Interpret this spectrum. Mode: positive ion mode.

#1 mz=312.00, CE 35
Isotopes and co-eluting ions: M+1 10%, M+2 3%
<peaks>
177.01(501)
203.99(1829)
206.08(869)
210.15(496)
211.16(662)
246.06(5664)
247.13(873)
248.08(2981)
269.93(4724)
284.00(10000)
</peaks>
Likely inorganic or metal-containing ion. A better scan would help confirm this. (p = 0.78). RT 56.3 min.

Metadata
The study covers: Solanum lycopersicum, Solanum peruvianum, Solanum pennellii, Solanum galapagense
MS platform: LTQ-FT (Thermo Fisher Scientific)
Sample: organism: Solanum habrochaites; cultivar: LA1777; tissue: fruit
Dataset: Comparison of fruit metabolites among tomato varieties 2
